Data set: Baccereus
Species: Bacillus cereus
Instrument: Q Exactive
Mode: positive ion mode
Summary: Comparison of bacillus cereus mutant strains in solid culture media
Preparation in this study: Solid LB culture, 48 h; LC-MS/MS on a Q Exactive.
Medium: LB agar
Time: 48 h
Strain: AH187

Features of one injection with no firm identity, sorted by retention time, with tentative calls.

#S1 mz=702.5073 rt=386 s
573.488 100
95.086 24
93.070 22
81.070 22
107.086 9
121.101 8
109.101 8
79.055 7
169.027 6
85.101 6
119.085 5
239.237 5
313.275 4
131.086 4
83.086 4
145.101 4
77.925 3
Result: [M+NH4]+ of C38H69O8P; a weak lead is CCC=CCC=CCC=CCCCCCCCC(=O)OC(COC(=O)CCCCCCCCCCCCCCC)COP(=O)(O)OC or something close to it. Confidence 0.61.
Assigned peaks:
- 79.055 = C6H7+
- 81.070 = C6H9+
- 83.086 = C6H11+
- 85.101 = C6H13+
- 93.070 = C7H9+
- 95.086 = C7H11+
- 107.086 = C8H11+
- 109.101 = C8H13+
- 119.085 = C9H11+
- 121.101 = C9H13+
- 131.086 = C10H11+
- 145.101 = C11H13+
- 239.237 = C16H31O+
- 313.275 = C19H37O3+
- 573.488 = C37H65O4+
Chance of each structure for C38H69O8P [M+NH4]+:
- CCC=CCC=CCC=CCCCCCCCC(=O)OC(COC(=O)CCCCCCCCCCCCCCC)COP(=O)(O)OC (0.61)
- CCC=CCC=CCC=CCCCCCCCC(=O)OCC(COP(=O)(O)OC)OC(=O)CCCCCCCCCCCCCCC (in silico) (0.04)
- other (0.35)

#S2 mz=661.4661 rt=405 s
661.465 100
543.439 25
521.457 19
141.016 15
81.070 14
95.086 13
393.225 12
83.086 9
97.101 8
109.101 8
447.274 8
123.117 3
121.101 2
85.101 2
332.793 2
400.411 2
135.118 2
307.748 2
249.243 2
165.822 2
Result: Tentative composition C37H66NaO8+.
Assigned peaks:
- 81.070 = C6H9+
- 83.086 = C6H11+
- 85.101 = C6H13+
- 95.086 = C7H11+
- 97.101 = C7H13+
- 109.101 = C8H13+
- 121.101 = C9H13+
- 123.117 = C9H15+
- 135.118 = C10H15+
- 141.016 = C4H6NaO4+
- 447.274 = C24H40NaO6+
- 661.465 = C37H66NaO8+ (precursor)

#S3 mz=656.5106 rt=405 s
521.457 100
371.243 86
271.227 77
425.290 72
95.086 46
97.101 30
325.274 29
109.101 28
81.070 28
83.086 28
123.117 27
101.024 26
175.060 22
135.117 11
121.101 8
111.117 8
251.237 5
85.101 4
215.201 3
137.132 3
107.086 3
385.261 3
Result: Tentative composition C37H70NO8+.
Assigned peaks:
- 81.070 = C6H9+
- 83.086 = C6H11+
- 85.101 = C6H13+
- 95.086 = C7H11+
- 97.101 = C7H13+
- 101.024 = C4H5O3+
- 109.101 = C8H13+
- 111.117 = C8H15+
- 121.101 = C9H13+
- 123.117 = C9H15+
- 135.117 = C10H15+
- 175.060 = C7H11O5+
- 251.237 = C17H31O+
- 271.227 = C16H31O3+
- 325.274 = C20H37O3+
- 371.243 = C20H35O6+
- 425.290 = C24H41O6+
- 521.457 = C33H61O4+

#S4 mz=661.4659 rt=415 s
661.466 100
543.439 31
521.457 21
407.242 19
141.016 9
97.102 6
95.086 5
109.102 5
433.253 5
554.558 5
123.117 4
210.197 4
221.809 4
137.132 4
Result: Tentative composition C37H66NaO8+.
Assigned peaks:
- 95.086 = C7H11+
- 97.102 = C7H13+
- 109.102 = C8H13+
- 123.117 = C9H15+
- 137.132 = C10H17+
- 141.016 = C4H6NaO4+
- 661.466 = C37H66NaO8+ (precursor)

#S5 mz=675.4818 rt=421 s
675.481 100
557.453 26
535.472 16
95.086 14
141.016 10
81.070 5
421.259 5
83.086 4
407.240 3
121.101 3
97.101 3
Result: Tentative composition C38H68NaO8+.
Assigned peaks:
- 81.070 = C6H9+
- 83.086 = C6H11+
- 95.086 = C7H11+
- 97.101 = C7H13+
- 121.101 = C9H13+
- 141.016 = C4H6NaO4+
- 407.240 = C21H36NaO6+
- 421.259 = C24H37O6+
- 557.453 = C34H62NaO4+
- 675.481 = C38H68NaO8+ (precursor)

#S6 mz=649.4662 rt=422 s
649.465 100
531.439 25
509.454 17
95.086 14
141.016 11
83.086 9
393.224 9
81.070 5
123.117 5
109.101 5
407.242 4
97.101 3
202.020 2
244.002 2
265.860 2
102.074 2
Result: Tentative composition C36H66NaO8+.
Assigned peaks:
- 81.070 = C6H9+
- 83.086 = C6H11+
- 95.086 = C7H11+
- 97.101 = C7H13+
- 109.101 = C8H13+
- 123.117 = C9H15+
- 141.016 = C4H6NaO4+
- 393.224 = C20H34NaO6+
- 407.242 = C21H36NaO6+
- 649.465 = C36H66NaO8+ (precursor)

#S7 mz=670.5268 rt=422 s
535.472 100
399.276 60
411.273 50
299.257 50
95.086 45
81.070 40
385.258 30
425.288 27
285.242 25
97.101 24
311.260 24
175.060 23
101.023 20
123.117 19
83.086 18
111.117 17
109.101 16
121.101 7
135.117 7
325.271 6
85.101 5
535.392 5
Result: C38H72NO8+; most likely C38H68O8 as [M+NH4]+. No structure assigned. Confidence 0.98.
Assigned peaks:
- 81.070 = C6H9+
- 83.086 = C6H11+
- 85.101 = C6H13+
- 95.086 = C7H11+
- 97.101 = C7H13+
- 101.023 = C4H5O3+
- 109.101 = C8H13+
- 111.117 = C8H15+
- 121.101 = C9H13+
- 123.117 = C9H15+
- 135.117 = C10H15+
- 175.060 = C7H11O5+
- 285.242 = C17H33O3+
- 299.257 = C18H35O3+
- 311.260 = C19H35O3+
- 385.258 = C21H37O6+
- 399.276 = C22H39O6+
- 411.273 = C23H39O6+
- 535.472 = C34H63O4+

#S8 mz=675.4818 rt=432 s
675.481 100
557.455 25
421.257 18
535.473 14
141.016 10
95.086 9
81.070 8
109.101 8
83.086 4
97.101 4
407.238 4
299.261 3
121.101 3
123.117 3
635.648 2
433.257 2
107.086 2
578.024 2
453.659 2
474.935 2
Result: Tentative composition C38H68NaO8+.
Assigned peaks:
- 81.070 = C6H9+
- 83.086 = C6H11+
- 95.086 = C7H11+
- 97.101 = C7H13+
- 107.086 = C8H11+
- 109.101 = C8H13+
- 121.101 = C9H13+
- 123.117 = C9H15+
- 141.016 = C4H6NaO4+
- 433.257 = C23H38NaO6+
- 675.481 = C38H68NaO8+ (precursor)

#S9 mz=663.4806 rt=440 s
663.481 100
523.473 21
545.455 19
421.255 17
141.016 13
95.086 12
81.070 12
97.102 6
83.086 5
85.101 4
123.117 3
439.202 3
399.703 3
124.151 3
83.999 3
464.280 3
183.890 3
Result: Tentative composition C37H68NaO8+.
Assigned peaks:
- 81.070 = C6H9+
- 83.086 = C6H11+
- 85.101 = C6H13+
- 95.086 = C7H11+
- 97.102 = C7H13+
- 123.117 = C9H15+
- 141.016 = C4H6NaO4+
- 421.255 = C22H38NaO6+
- 663.481 = C37H68NaO8+ (precursor)

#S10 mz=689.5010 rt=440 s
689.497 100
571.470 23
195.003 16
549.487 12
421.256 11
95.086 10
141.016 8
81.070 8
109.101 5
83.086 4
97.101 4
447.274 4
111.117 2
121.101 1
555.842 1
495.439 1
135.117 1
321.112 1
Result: Tentative composition C39H70NaO8+. Confidence 0.51.
Assigned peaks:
- 81.070 = C6H9+
- 83.086 = C6H11+
- 95.086 = C7H11+
- 97.101 = C7H13+
- 109.101 = C8H13+
- 111.117 = C8H15+
- 121.101 = C9H13+
- 135.117 = C10H15+
- 141.016 = C4H6NaO4+
- 421.256 = C22H38NaO6+
- 447.274 = C24H40NaO6+
- 689.497 = C39H70NaO8+ (precursor)

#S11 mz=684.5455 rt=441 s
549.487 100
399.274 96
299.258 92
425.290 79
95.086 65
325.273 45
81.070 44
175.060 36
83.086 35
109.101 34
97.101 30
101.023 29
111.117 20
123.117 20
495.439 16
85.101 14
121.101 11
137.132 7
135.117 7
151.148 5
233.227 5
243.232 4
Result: Tentative composition C39H74NO8+.
Assigned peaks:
- 81.070 = C6H9+
- 83.086 = C6H11+
- 85.101 = C6H13+
- 95.086 = C7H11+
- 97.101 = C7H13+
- 101.023 = C4H5O3+
- 109.101 = C8H13+
- 111.117 = C8H15+
- 121.101 = C9H13+
- 123.117 = C9H15+
- 135.117 = C10H15+
- 137.132 = C10H17+
- 151.148 = C11H19+
- 175.060 = C7H11O5+
- 233.227 = C17H29+
- 243.232 = C15H31O2+
- 299.258 = C18H35O3+
- 325.273 = C20H37O3+
- 399.274 = C22H39O6+
- 425.290 = C24H41O6+
- 495.439 = C31H59O4+
- 549.487 = C35H65O4+

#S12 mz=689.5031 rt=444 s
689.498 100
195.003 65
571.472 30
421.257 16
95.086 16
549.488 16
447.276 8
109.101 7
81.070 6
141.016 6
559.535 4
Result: Fragments with one fitting formula: 109.101 C8H13+, 95.086 C7H11+, 81.070 C6H9+.

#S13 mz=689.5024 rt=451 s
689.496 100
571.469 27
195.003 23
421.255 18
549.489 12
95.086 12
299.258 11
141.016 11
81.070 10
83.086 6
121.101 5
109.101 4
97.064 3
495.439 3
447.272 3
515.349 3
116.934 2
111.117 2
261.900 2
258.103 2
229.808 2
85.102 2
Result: Tentative composition C39H70NaO8+. Confidence 0.51.
Assigned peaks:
- 81.070 = C6H9+
- 83.086 = C6H11+
- 85.102 = C6H13+
- 95.086 = C7H11+
- 97.064 = C6H9O+
- 109.101 = C8H13+
- 111.117 = C8H15+
- 121.101 = C9H13+
- 141.016 = C4H6NaO4+
- 299.258 = C18H35O3+
- 421.255 = C22H38NaO6+
- 447.272 = C24H40NaO6+
- 549.489 = C35H65O4+
- 571.469 = C35H64NaO4+
- 689.496 = C39H70NaO8+ (precursor)

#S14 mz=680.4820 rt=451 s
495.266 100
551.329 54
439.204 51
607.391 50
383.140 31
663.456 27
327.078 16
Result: [M+NH4]+ of C42H63O4P, probably Tris(2,4-di-tert-butylphenyl)phosphate, CC(C)(C)c1ccc(OP(=O)(Oc2ccc(C(C)(C)C)cc2C(C)(C)C)Oc2ccc(C(C)(C)C)cc2C(C)(C)C)c(C(C)(C)C)c1. Likely class: Organic phosphoric acids and derivatives. Confidence 0.84.
Assigned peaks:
- 327.078 = C18H16O4P+
- 383.140 = C22H24O4P+
- 439.204 = C26H32O4P+
- 495.266 = C30H40O4P+
- 551.329 = C34H48O4P+
- 607.391 = C38H56O4P+ loss of C4H11N
- 663.456 = C42H64O4P+ loss of NH3
Chance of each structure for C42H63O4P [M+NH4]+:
- Tris(2,4-di-tert-butylphenyl)phosphate, CC(C)(C)c1ccc(OP(=O)(Oc2ccc(C(C)(C)C)cc2C(C)(C)C)Oc2ccc(C(C)(C)C)cc2C(C)(C)C)c(C(C)(C)C)c1 (0.84)
- other (0.16)

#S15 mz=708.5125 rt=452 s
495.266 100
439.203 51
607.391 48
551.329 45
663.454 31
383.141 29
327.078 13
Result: Mass differences fit C2H7N to 663.454. Candidate ion formulas, none certain: C44H71NO4P+ (100% of fragment height).

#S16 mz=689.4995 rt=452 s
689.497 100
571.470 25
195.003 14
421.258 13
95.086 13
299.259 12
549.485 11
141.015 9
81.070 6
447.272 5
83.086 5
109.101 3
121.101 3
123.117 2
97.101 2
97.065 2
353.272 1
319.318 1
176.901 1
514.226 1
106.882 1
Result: Tentative composition C39H70NaO8+. Confidence 0.51.
Assigned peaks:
- 81.070 = C6H9+
- 83.086 = C6H11+
- 95.086 = C7H11+
- 97.065 = C6H9O+
- 97.101 = C7H13+
- 109.101 = C8H13+
- 121.101 = C9H13+
- 123.117 = C9H15+
- 141.015 = C4H6NaO4+
- 299.259 = C18H35O3+
- 447.272 = C24H40NaO6+
- 689.497 = C39H70NaO8+ (precursor)

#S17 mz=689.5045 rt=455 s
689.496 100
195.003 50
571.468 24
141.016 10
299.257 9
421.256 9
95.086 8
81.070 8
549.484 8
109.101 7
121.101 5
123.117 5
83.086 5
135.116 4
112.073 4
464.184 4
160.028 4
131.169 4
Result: Fragments with one fitting formula: 135.116 C10H15+, 123.117 C9H15+, 121.101 C9H13+, 109.101 C8H13+, 95.086 C7H11+, 83.086 C6H11+, 81.070 C6H9+.

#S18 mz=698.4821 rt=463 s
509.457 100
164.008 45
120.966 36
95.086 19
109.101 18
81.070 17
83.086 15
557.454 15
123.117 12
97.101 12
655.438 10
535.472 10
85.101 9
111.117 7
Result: Fragments with one fitting formula: 123.117 C9H15+, 111.117 C8H15+, 109.101 C8H13+, 97.101 C7H13+, 95.086 C7H11+, 85.101 C6H13+, 83.086 C6H11+, 81.070 C6H9+.

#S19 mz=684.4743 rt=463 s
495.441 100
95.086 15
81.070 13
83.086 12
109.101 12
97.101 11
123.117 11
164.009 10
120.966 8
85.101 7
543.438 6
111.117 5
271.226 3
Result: Fragments with one fitting formula: 123.117 C9H15+, 109.101 C8H13+, 97.101 C7H13+, 95.086 C7H11+, 85.101 C6H13+, 83.086 C6H11+, 81.070 C6H9+.

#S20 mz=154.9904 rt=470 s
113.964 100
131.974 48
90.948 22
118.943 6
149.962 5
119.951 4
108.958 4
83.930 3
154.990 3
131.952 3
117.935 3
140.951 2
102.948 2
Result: Reads as inorganic or metal-containing ion. Confidence 0.80.

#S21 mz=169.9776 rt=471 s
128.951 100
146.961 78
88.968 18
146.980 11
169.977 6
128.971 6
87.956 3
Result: Reads as inorganic or metal-containing ion. Confidence 0.80.

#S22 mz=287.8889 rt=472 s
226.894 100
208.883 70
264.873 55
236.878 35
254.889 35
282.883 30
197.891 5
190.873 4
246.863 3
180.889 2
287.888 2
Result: Reads as inorganic or metal-containing ion. Confidence 0.80.
